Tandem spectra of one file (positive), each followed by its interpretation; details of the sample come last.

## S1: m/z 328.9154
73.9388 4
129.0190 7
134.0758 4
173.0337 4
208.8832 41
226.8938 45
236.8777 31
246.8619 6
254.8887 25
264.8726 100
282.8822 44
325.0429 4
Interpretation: Reads as inorganic or metal-containing ion. Estimated probability 0.80. RT 646 s.

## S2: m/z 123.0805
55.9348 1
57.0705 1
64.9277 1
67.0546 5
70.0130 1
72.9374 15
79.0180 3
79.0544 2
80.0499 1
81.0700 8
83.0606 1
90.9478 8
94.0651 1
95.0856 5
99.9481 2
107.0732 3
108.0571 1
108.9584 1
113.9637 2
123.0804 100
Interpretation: Ion C8H11O+, likely [M+H]+ of C8H10O; structure open. RT 647 s.

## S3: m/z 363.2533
57.0704 100 C4H9+
58.9428 5
89.0598 14
99.1166 7 C7H15+
123.1164 7 C9H15+
149.0237 70 C8H5O3+
344.2055 6
Interpretation: Tentatively Diheptyl phthalate, CCCCCCCOC(=O)c1ccccc1C(=O)OCCCCCCC or a related isomer (C22H34O4, [M+H]+). Likely class: Benzene and substituted derivatives. Estimated probability 0.64. RT 650 s.
Structure candidates for C22H34O4 [M+H]+, most likely first: 0.30 Diisoheptyl phthalate, CC(C)CCCCOC(=O)c1ccccc1C(=O)OCCCCC(C)C; 0.13 Diheptyl phthalate, CCCCCCCOC(=O)c1ccccc1C(=O)OCCCCCCC; 0.08 bis(4,4-dimethylpentyl) benzene-1,2-dicarboxylate, CC(C)(C)CCCOC(=O)c1ccccc1C(=O)OCCCC(C)(C)C; 0.05 bis(2-ethylpentyl) benzene-1,2-dicarboxylate, CCCC(CC)COC(=O)c1ccccc1C(=O)OCC(CC)CCC; 0.05 bis(4-methylhexyl) benzene-1,2-dicarboxylate, CCC(C)CCCOC(=O)c1ccccc1C(=O)OCCCC(C)CC; 0.39 something else

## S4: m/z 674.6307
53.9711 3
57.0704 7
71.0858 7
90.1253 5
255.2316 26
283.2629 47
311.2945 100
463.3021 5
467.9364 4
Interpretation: Candidate ion formulas, none certain: C40H84NO6+ (score 0.80, explains 77%). If right, neutral C40H80O6, [M+NH4]+. Assuming C40H84NO6+: fragments: 311.2945 C20H39O2+, 283.2629 C18H35O2+, 255.2316 C16H31O2+, 71.0858 C5H11+, 57.0704 C4H9+. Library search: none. RT 663 s.

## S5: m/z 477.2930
57.0704 33 C4H9+
64.9643 4
95.0857 5 C7H11+
111.0117 6
223.0311 5
253.0419 100
309.1055 54 C16H19FO3P+ (C12H24 lost)
343.2280 6
365.1662 66 C20H27FO3P+ (C8H16 lost)
366.1759 8
455.2464 7
473.5726 6
Interpretation: Best ion formula, uncertain: C28H43FO3P+. Estimated probability 0.62. RT 666 s.
Structure candidates for C28H42FO3P [M+H]+, most likely first: 0.31 CC(C)(C)c1ccc(OP(=O)(F)Oc2ccc(C(C)(C)C)cc2C(C)(C)C)c(C(C)(C)C)c1; 0.69 something else

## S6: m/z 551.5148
57.0705 9 C4H9+
69.0704 6 C5H9+
95.0861 8 C7H11+
172.0046 6
180.2329 5
246.7557 6
281.2956 39 C18H37N2+
282.2785 97 C18H36NO+
295.2754 36 C18H35N2O+
296.2577 100 C18H34NO2+
297.2639 7
299.3070 26 C18H39N2O+
313.2848 13 C18H37N2O2+
466.2358 8
545.6505 6
551.5124 23 C34H67N2O3+ (precursor)
Interpretation: Best ion formula, uncertain: C34H67N2O3+. Estimated probability 0.84. RT 676 s.

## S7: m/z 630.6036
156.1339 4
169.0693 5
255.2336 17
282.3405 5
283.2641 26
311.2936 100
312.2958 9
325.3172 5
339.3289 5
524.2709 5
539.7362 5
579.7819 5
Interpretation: Candidate ion formulas, none certain: C38H80NO5+ (score 0.49, explains 38%). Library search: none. RT 688 s.

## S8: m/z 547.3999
57.0703 33 C4H9+
71.0859 34 C5H11+
193.0130 83 C9H5O5+
305.1375 100 C17H21O5+
306.1415 11
356.2622 7
362.4160 7
488.8723 7
Interpretation: Ion C33H55O6+, likely [M+H]+ of C33H54O6; structure open. Likely class: Benzene and substituted derivatives. Estimated probability 0.99. RT 701 s.
Structure candidates for C33H54O6 [M+H]+, most likely first: 0.30 Tris(2-ethylhexyl)trimellitate, CCCCC(CC)COC(=O)c1ccc(C(=O)OCC(CC)CCCC)c(C(=O)OCC(CC)CCCC)c1; 0.12 tris(6-methylheptyl) benzene-1,2,4-tricarboxylate, CC(C)CCCCCOC(=O)c1ccc(C(=O)OCCCCCC(C)C)c(C(=O)OCCCCCC(C)C)c1; 0.11 trioctyl benzene-1,2,4-tricarboxylate, CCCCCCCCOC(=O)c1ccc(C(=O)OCCCCCCCC)c(C(=O)OCCCCCCCC)c1; 0.04 tris(2-ethylhexyl) benzene-1,2,3-tricarboxylate, CCCCC(CC)COC(=O)c1cccc(C(=O)OCC(CC)CCCC)c1C(=O)OCC(CC)CCCC; 0.04 tris(6-methylheptyl) benzene-1,2,3-tricarboxylate, CC(C)CCCCCOC(=O)c1cccc(C(=O)OCCCCCC(C)C)c1C(=O)OCCCCCC(C)C; 0.39 something else

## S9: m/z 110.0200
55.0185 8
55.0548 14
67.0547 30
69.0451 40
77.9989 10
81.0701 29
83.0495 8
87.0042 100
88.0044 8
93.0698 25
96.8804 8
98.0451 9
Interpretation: No formula scored well. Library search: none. RT 723 s.

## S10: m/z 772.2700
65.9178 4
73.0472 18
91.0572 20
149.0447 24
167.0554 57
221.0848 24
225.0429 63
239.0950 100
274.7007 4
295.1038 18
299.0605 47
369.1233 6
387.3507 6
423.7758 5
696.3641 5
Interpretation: Reads as siloxane background ion. Estimated probability 0.95. RT 731 s.

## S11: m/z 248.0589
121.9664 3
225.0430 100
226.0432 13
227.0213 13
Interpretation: Reads as siloxane background ion. Estimated probability 0.95. RT 742 s.

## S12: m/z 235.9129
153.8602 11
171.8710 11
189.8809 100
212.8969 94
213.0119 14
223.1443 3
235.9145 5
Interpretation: Reads as inorganic or metal-containing ion. Estimated probability 0.80. RT 771 s.

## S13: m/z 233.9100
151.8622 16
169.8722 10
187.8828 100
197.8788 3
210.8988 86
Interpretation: Reads as inorganic or metal-containing ion. Estimated probability 0.80. RT 774 s.

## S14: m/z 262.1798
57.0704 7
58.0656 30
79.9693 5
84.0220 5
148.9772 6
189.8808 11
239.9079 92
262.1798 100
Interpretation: No formula scored well. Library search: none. RT 774 s.

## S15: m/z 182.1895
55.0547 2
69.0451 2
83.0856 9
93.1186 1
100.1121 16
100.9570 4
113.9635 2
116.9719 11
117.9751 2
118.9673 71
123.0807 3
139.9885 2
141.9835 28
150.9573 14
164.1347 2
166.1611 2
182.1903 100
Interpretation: The ion is C12H24N+. Much of the strong signal is not assigned to this ion. RT 800 s.

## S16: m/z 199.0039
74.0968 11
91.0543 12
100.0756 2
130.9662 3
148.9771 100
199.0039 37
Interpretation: Reads as inorganic or metal-containing ion. Estimated probability 0.80. RT 803 s.

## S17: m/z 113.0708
60.0447 4
69.0338 10 C4H5O+ (CH4N2 lost)
69.0450 34 C3H5N2+ (C2H4O lost)
72.0810 10
72.9374 2
83.0605 100 C4H7N2+ (CH2O lost)
84.0638 2
86.0601 78 C4H8NO+ (HCN lost)
113.0709 90 C5H9N2O+ (precursor)
Interpretation: Ion C5H9N2O+, likely [M+H]+ of C5H8N2O; structure open. Estimated probability 0.76. RT 805 s.

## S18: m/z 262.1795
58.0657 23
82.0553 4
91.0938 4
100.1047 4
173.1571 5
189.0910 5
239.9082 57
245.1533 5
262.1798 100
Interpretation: Best ion formula, uncertain: C16H24NO2+. RT 810 s.

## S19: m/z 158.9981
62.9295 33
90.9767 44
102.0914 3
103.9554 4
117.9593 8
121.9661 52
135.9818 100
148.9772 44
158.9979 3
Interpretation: Reads as inorganic or metal-containing ion. Estimated probability 0.80. RT 822 s.

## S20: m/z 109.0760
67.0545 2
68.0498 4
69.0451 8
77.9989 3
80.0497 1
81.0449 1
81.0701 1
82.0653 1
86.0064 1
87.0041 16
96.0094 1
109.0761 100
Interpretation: Ion C6H9N2+, likely [M+H]+ of C6H8N2; structure open. RT 822 s.

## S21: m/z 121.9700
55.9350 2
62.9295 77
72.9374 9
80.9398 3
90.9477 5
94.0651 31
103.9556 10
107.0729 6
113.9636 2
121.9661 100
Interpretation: Reads as inorganic or metal-containing ion. Estimated probability 0.80. RT 824 s.

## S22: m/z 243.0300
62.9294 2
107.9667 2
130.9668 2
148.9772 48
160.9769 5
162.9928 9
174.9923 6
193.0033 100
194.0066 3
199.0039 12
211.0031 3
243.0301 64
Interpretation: Reads as metal adduct ion. Estimated probability 0.58. RT 826 s.

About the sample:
Mass spectrometer: Q Exactive
Study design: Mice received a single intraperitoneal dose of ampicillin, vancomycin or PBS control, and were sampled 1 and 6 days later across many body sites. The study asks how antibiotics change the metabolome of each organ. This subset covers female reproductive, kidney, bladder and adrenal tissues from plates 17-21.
Run type: blank
Method: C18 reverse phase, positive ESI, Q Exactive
Project: ABX 3D Mouse Plates 17-21
Tags: Antibiotics, mouse models
